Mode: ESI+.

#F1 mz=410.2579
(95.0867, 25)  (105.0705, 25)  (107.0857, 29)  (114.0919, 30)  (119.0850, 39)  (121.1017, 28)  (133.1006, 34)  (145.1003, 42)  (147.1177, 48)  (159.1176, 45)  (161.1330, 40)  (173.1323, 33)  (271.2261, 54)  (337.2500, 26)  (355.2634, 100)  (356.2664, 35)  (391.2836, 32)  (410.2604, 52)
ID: Low-mass fragments fit 95.0867 C7H11+. Retention 328 s.

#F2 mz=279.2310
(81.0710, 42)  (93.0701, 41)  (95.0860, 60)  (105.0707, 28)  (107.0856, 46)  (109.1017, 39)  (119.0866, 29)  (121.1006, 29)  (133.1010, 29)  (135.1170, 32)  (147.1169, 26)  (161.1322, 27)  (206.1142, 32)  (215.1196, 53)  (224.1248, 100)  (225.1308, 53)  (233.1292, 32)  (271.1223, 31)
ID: Ion formula C18H31O2+; adduct and structure open. Retention 330 s.

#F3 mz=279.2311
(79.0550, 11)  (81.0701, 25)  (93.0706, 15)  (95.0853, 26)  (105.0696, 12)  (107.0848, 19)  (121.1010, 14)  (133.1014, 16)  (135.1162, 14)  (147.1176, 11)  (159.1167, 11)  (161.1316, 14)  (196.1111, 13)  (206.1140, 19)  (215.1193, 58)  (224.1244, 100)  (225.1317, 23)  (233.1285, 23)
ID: Tentative composition C18H31O2+. Some main peaks are unassigned, so the spectrum may be mixed. Retention 332 s.

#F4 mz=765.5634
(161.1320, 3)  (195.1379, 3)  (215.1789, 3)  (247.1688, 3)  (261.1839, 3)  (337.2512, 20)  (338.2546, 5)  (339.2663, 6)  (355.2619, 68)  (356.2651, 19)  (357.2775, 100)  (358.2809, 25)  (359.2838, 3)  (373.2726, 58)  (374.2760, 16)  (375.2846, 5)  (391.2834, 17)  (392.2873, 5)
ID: Tentative composition C48H77O7+. Retention 332 s.
Assigned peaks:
337.2512 C24H33O+
339.2663 C24H35O+
355.2619 C24H35O2+
357.2775 C24H37O2+
373.2726 C24H37O3+
391.2834 C24H39O4+

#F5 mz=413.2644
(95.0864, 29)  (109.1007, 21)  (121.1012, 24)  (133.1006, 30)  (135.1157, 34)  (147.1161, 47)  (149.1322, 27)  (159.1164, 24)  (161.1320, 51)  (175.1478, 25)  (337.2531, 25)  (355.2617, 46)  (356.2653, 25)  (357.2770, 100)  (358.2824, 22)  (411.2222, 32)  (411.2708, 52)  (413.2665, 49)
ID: Ion C24H38NaO4+, likely [M+Na]+ of C24H38O4; structure open. A better scan would help confirm this. Retention 333 s.
Assigned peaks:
95.0864 C7H11+
121.1012 C9H13+
413.2665 C24H38NaO4+ precursor
Structure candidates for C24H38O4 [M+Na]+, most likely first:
Apocholic acid, CC(CCC(=O)O)C1CCC2=C3CCC4CC(O)CCC4(C)C3CC(O)C21C, p=30%
3a,7k-chenodeoxy-cholic-acid, CC(CCC(=O)O)C1CCC2C3C(=O)CC4CC(O)CCC4(C)C3CCC12C, p=15%
7alpha,12alpha-Dihydroxy-5beta-chol-3-en-24-oic Acid, CC(CCC(=O)O)C1CCC2C3C(O)CC4C=CCCC4(C)C3CC(O)C12C, p=3%
something else, p=52%

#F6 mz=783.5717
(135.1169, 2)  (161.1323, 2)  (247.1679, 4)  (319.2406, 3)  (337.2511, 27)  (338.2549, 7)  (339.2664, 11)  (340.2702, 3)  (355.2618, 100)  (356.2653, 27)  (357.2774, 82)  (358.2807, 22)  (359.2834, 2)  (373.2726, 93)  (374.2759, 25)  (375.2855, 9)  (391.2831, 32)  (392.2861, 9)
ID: Tentative composition C48H77O8+. The selected precursor is its M+2 isotope peak. Retention 334 s.

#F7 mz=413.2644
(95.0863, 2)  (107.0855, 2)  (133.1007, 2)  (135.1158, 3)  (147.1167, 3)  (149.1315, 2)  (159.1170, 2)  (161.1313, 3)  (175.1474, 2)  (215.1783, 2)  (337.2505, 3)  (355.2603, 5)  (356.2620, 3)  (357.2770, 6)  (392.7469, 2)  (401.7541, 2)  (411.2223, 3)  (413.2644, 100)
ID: Ion C24H38NaO4+, likely [M+Na]+ of C24H38O4; structure open. Class: Steroids and steroid derivatives. Retention 335 s.
Assigned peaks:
95.0863 C7H11+
107.0855 C8H11+
159.1170 C12H15+
413.2644 C24H38NaO4+ precursor
Structure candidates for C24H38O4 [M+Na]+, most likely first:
Apocholic acid, CC(CCC(=O)O)C1CCC2=C3CCC4CC(O)CCC4(C)C3CC(O)C21C, p=30%
3a,7k-chenodeoxy-cholic-acid, CC(CCC(=O)O)C1CCC2C3C(=O)CC4CC(O)CCC4(C)C3CCC12C, p=17%
7alpha,12alpha-Dihydroxy-5beta-chol-3-en-24-oic Acid, CC(CCC(=O)O)C1CCC2C3C(O)CC4C=CCCC4(C)C3CC(O)C12C, p=3%
something else, p=50%

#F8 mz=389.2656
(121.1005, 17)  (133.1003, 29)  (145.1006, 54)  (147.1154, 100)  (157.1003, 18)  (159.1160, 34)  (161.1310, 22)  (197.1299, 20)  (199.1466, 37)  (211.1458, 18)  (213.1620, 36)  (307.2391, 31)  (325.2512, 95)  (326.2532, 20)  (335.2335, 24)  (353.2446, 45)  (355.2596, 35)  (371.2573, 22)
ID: Ion formula C24H37O4+; adduct and structure open. A better scan would help confirm this. Retention 343 s.
Assigned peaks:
121.1005 C9H13+
133.1003 C10H13+
145.1006 C11H13+
157.1003 C12H13+
159.1160 C12H15+
199.1466 C15H19+
325.2512 C23H33O+ (loss of CH2O2 + H2O)
371.2573 C24H35O3+ (loss of H2O)

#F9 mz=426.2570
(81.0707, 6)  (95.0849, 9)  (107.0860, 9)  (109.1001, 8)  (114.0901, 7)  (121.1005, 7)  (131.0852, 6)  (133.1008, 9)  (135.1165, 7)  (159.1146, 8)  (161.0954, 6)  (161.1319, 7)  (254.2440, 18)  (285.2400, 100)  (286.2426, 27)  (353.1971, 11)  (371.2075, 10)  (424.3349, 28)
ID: Neutral losses: C2H8NO4P to 285.2400. Low-mass fragments fit 81.0707 C6H9+. Retention 348 s.

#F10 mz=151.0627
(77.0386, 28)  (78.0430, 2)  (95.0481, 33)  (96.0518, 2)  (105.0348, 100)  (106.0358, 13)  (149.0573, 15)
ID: Ion formula C6H7N4O+; adduct and structure open. A better scan would help confirm this. Some main peaks are unassigned, so the spectrum may be mixed. Retention 362 s.

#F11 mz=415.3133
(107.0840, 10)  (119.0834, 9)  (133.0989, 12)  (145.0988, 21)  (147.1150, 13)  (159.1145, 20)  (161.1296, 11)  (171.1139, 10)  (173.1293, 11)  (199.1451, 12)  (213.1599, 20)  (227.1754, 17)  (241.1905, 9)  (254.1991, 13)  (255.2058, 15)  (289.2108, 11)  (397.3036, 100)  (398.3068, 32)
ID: Neutral losses: H2O to 397.3036. Retention 363 s.

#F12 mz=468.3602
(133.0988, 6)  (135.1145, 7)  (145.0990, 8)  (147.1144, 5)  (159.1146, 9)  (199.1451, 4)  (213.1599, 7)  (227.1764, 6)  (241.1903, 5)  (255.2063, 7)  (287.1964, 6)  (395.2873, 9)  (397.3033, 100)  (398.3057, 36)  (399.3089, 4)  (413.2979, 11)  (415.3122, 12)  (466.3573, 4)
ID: Formula candidates: C29H46N3O2+, score 0.15. Retention 364 s.

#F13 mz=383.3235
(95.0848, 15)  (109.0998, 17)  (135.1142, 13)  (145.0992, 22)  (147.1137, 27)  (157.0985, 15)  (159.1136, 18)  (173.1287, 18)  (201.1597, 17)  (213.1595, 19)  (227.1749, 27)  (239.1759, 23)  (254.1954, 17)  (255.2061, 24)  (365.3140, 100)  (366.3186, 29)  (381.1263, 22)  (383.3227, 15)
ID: Neutral losses: H2O to 365.3140. Formula candidates: C22H43N2O3+, score 0.59. If right, neutral C22H42N2O3, [M+H]+. Assuming C22H43N2O3+: fragments: 365.3140 C22H41N2O2+, 255.2061 C14H27N2O2+, 239.1759 C13H23N2O2+, 227.1749 C12H23N2O2+, 213.1595 C11H21N2O2+, 201.1597 C10H21N2O2+, 173.1287 C8H17N2O2+, 159.1136 C7H15N2O2+, 157.0985 C7H13N2O2+, 147.1137 C6H15N2O2+, 145.0992 C6H13N2O2+, 135.1142 C5H15N2O2+, 109.0998 C8H13+, 95.0848 C7H11+. Retention 365 s.

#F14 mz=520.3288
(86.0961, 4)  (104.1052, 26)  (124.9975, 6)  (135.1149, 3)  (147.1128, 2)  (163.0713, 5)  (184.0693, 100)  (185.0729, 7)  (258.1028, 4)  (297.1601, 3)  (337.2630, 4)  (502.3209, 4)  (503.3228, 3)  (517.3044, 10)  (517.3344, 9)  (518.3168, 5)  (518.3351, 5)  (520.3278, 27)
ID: Tentative composition C24H50NNaO7P+. The selected precursor is its M+2 isotope peak. Retention 377 s.

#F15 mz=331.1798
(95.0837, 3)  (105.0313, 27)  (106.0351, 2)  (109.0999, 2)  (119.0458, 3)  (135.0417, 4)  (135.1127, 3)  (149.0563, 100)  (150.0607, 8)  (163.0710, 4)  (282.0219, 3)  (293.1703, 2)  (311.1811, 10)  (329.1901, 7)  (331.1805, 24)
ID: Formula candidates: C15H28N2O4P+, score 0.10. Retention 383 s.

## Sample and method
Species: Homo sapiens
MS platform: impact
Study design: Fecal metabolomics of children and adolescents with type 1 diabetes compared with healthy controls. Stool extracts were analysed by untargeted LC-MS/MS, with solvent, resuspension and no-injection blanks and standard mixes as controls.
Run details: method: C18 reverse phase, positive ESI, Bruker Maxis Impact; extract: methanol-water (1:1); material: feces; clinical group: healthy
Study: SEED Grants - - Fecal
